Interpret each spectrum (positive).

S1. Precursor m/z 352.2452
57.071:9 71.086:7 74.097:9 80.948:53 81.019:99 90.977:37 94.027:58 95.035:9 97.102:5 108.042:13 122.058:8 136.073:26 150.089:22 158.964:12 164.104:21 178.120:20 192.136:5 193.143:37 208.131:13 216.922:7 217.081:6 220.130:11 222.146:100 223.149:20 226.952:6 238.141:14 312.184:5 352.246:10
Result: Ion C18H35NNaO4+, likely [M+Na]+ of C18H35NO4; structure open. tR 5.9 min.
Annotated peaks: 57.071 = C4H9+; 71.086 = C5H11+; 74.097 = C4H12N+; 81.019 = CH5O4+; 94.027 = C3H5NNaO+; 95.035 = C2H7O4+; 97.102 = C7H13+; 108.042 = C4H7NNaO+; 122.058 = C5H9NNaO+; 136.073 = C6H11NNaO+; 150.089 = C7H13NNaO+; 164.104 = C8H15NNaO+; 178.120 = C9H17NNaO+; 192.136 = C10H19NNaO+; 193.143 = C9H21O4+; 208.131 = C10H19NNaO2+; 222.146 = C11H21NNaO2+; 238.141 = C11H21NNaO3+; 352.246 = C18H35NNaO4+ (precursor)

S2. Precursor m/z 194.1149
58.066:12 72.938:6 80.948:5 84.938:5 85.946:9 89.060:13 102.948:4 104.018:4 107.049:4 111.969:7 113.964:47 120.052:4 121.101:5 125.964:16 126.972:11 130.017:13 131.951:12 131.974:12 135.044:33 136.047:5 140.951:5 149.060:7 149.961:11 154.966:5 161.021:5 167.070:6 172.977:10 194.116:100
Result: Reads as inorganic or metal-containing ion. This scan alone may not settle the call. tR 5.9 min.

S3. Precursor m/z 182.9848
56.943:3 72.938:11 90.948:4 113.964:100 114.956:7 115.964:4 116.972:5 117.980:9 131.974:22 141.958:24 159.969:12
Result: Reads as inorganic or metal-containing ion. tR 6.0 min.

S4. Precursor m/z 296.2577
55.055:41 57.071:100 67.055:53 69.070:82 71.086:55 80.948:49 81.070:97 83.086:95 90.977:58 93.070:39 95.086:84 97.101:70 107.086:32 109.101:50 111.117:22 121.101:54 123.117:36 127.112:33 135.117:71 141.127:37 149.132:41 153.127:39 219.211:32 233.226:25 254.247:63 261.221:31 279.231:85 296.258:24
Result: Ion formula C18H34NO2+; adduct and structure open. tR 6.0 min.
Annotated peaks: 55.055 = C4H7+; 57.071 = C4H9+; 67.055 = C5H7+; 69.070 = C5H9+; 71.086 = C5H11+; 81.070 = C6H9+; 83.086 = C6H11+; 93.070 = C7H9+; 95.086 = C7H11+; 97.101 = C7H13+; 107.086 = C8H11+; 109.101 = C8H13+; 111.117 = C8H15+; 121.101 = C9H13+; 123.117 = C9H15+; 127.112 = C8H15O+; 135.117 = C10H15+; 141.127 = C9H17O+; 149.132 = C11H17+; 153.127 = C10H17O+; 219.211 = C16H27+ loss of C2H7NO2; 233.226 = C17H29+ loss of CH5NO2; 261.221 = C18H29O+ loss of H2O + NH3; 279.231 = C18H31O2+ loss of NH3; 296.258 = C18H34NO2+ (precursor)

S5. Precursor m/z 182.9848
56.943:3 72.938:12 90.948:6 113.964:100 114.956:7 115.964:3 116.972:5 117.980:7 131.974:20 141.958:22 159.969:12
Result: Reads as inorganic or metal-containing ion. tR 5.9 min.

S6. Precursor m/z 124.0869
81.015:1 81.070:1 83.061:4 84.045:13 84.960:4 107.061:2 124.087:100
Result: Best ion formula, uncertain: C6H10N3+. tR 6.0 min.

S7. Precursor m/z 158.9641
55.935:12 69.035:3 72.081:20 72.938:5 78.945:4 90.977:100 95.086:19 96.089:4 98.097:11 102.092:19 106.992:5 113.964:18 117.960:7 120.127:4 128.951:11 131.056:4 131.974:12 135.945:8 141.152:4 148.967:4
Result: Reads as inorganic or metal-containing ion. This scan alone may not settle the call. tR 5.9 min.

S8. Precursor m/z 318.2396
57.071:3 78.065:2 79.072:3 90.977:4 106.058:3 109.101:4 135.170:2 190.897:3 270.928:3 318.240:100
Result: Ion formula C18H33NNaO2+; adduct and structure open. Another ion of the same compound would help confirm this. tR 5.9 min.

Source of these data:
Instrument: Q Exactive
Study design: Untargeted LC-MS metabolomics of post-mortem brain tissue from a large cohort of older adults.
This injection: run type: blank
Project: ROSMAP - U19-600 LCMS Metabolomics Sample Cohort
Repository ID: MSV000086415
